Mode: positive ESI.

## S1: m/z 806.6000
91.0544=0.03
93.0700=0.05 C7H9+
95.0856=0.05 C7H11+
107.0857=0.04
119.0856=0.04
121.1011=0.04
131.0856=0.03
184.0732=1.00 C5H15NO4P+
320.3315=0.04 C22H42N+
323.3501=0.03
385.2734=0.11
386.2772=0.20
387.2802=0.12
389.3049=0.38 C25H41O3+
390.2779=0.03
417.3360=0.19 C27H45O3+
418.3077=0.08
420.3240=0.03
421.3267=0.05
Identity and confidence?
Ion formula probably C47H85NO7P+. tR 3609 s.

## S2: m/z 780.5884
389.3712=0.36
392.3501=1.00 C25H46NO2+
762.7074=0.16
What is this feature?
Tentatively the lipid PE 40:3 (C45H84NO8P, [M+H-H2O]+). tR 3625 s.

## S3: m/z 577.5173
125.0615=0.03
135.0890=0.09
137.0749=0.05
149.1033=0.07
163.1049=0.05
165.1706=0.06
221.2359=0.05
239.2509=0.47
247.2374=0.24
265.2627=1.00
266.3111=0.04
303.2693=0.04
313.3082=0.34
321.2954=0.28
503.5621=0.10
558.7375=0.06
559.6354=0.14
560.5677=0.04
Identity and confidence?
Composition C37H69O4+; not identified further. This scan alone may not settle the call. tR 3651 s.

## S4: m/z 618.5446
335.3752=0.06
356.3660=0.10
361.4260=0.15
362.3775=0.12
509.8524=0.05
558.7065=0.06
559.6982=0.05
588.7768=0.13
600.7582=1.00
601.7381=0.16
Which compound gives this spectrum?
Ion formula probably C39H72NO4+. This scan alone may not settle the call. tR 3654 s.

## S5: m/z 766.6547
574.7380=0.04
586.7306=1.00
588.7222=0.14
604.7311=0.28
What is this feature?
Composition C46H88NO7+; not identified further. This scan alone may not settle the call. Much of the strong signal is not assigned to this ion. tR 3660 s.

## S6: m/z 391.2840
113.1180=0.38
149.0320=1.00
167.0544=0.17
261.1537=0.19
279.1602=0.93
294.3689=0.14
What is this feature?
Ion formula probably C24H39O4+. Much of the strong signal is not assigned to this ion. tR 3662 s.

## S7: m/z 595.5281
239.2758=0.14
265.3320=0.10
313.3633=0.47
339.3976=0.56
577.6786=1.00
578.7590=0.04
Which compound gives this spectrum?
Composition C37H71O5+; not identified further. This scan alone may not settle the call. tR 3664 s.

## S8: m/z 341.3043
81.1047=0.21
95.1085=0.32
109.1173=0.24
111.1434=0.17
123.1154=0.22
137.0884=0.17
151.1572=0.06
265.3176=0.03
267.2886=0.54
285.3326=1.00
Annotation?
Ion formula probably C21H41O3+. This scan alone may not settle the call. tR 3681 s.

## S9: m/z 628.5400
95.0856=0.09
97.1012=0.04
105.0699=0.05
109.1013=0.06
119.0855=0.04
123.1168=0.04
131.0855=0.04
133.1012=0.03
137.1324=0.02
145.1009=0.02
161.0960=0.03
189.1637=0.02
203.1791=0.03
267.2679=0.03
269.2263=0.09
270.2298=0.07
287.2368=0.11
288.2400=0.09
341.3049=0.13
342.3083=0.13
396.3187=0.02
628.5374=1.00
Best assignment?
By mass alone: 145.1009 C11H13+, 137.1324 C10H17+, 133.1012 C10H13+, 131.0855 C10H11+, 123.1168 C9H15+, 119.0855 C9H11+, 109.1013 C8H13+, 105.0699 C8H9+, 97.1012 C7H13+, 95.0856 C7H11+. No formula scored well. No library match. tR 3683 s.

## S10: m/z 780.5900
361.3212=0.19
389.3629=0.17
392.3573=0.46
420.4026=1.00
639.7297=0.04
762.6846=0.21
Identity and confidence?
Ion formula probably C45H83NO7P+. Much of the strong signal is not assigned to this ion. tR 3685 s.

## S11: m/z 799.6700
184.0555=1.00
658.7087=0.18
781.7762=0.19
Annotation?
Ion formula probably C46H92N2O6P+. This scan alone may not settle the call. Much of the strong signal is not assigned to this ion. tR 3687 s.

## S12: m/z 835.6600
146.9819=0.12 C2H5NaO4P+
184.0734=0.22
652.6010=1.00
776.5930=0.38 C44H84NNaO6P+ loss of C3H9N
835.6685=0.04 C47H93N2NaO6P+ precursor
Best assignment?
Ion C47H93N2NaO6P+, likely [M+Na]+ of C47H93N2O6P; structure open. Likely class: Sphingolipids. This scan alone may not settle the call. tR 3692 s.

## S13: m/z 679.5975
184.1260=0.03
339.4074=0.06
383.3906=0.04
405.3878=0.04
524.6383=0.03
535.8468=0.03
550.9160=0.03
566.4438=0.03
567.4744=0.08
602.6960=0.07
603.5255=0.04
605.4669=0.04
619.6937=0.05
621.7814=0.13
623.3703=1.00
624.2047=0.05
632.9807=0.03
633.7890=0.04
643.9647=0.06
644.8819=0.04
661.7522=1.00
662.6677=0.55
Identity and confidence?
Ion formula probably C41H79N2O5+. Another ion of the same compound would help confirm this. tR 3703 s.

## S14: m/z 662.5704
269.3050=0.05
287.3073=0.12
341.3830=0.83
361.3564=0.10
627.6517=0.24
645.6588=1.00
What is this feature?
Composition C41H76NO5+; not identified further. This scan alone may not settle the call. Much of the strong signal is not assigned to this ion. tR 3708 s.

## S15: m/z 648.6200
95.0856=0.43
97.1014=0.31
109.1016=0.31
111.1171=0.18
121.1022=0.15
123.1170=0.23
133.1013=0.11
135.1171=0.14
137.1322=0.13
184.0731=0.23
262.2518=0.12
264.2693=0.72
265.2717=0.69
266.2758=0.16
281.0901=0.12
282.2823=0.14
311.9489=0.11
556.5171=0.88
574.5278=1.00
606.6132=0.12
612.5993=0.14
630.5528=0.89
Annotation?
Precursor loses 2 H2O to 612.5993, C2H2O to 606.6132. By mass alone: 137.1322 C10H17+, 135.1171 C10H15+, 133.1013 C10H13+, 123.1170 C9H15+, 121.1022 C9H13+, 111.1171 C8H15+, 109.1016 C8H13+, 97.1014 C7H13+, 95.0856 C7H11+. No formula scored well. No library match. tR 3709 s.

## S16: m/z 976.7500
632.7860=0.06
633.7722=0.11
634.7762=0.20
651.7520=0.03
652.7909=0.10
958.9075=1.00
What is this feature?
Ion formula probably C54H104NO13+. The selected precursor is its M+2 isotope peak. tR 3733 s.

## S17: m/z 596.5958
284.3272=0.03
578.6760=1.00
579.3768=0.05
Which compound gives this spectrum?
Composition C38H78NO3+; not identified further. This scan alone may not settle the call. Much of the strong signal is not assigned to this ion. tR 3733 s.

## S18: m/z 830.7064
120.9661=0.14
164.0081=0.20
184.0731=1.00
185.0768=0.15
186.0776=0.08
307.2980=0.06
519.2825=0.07
667.6035=0.04
689.5830=0.11 C40H82O6P+
787.5593=0.17
What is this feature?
Ion formula probably C47H97N3O6P+. Another ion of the same compound would help confirm this. tR 3736 s.

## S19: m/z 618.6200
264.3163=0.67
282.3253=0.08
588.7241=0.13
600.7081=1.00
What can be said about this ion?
Composition C41H80NO2+; not identified further. This scan alone may not settle the call. Much of the strong signal is not assigned to this ion. tR 3740 s.

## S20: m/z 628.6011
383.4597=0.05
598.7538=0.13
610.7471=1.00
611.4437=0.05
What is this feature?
Composition C42H78NO2+; not identified further. This scan alone may not settle the call. Much of the strong signal is not assigned to this ion. tR 3747 s.

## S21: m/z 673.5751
95.0857=0.18 C7H11+
97.1013=0.06 C7H13+
109.1014=0.14 C8H13+
119.0857=0.05 C9H11+
121.1013=0.12 C9H13+
123.1169=0.10 C9H15+
131.0855=0.06 C10H11+
133.1013=0.06 C10H13+
135.1170=0.09 C10H15+
137.1323=0.05 C10H17+
145.1012=0.05 C11H13+
203.1794=0.07 C15H23+
217.1952=0.09 C16H25+
231.2109=0.05 C17H27+
313.2741=0.62 C19H37O3+
315.2688=0.06 C22H35O+
325.2902=0.05 C24H37+
343.2997=1.00 C24H39O+
361.3102=0.05 C24H41O2+
399.3254=0.08 C27H43O2+
417.3368=0.23 C27H45O3+
655.5634=0.06 C43H75O4+ loss of H2O
Identity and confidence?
Ion C43H77O5+, likely [M+H]+ of C43H76O5; structure open. Likely class: Glycerolipids. tR 3762 s.

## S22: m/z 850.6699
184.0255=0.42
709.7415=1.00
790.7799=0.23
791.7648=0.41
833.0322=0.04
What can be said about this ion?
Ion formula probably C50H93NO7P+. This scan alone may not settle the call. tR 3765 s.

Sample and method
Sample origin: Mus musculus; MERS coronavirus
MS platform: LTQ Orbitrap Velos
Study design: Lipidomics of lungs from hDPP4 transgenic mice infected with mouse-adapted icMERS-CoV at two doses, compared with mock-infected controls, sampled on days 2, 4 and 7. The study is part of a multi-omics compendium of host responses to viral infection.
Strain: C57BL/6J-hDPP4
Method: lipidomics LC-MS/MS positive mode, LTQ Orbitrap Velos, HSS T3
Material: lung
Treatment: icMERS-CoV MA1 infection, 5x10^6 pfu
Time: day 7
Dose: 5x10^6 pfu
Study: Mouse lung lipidome response to an icMERS coronavirus MM001
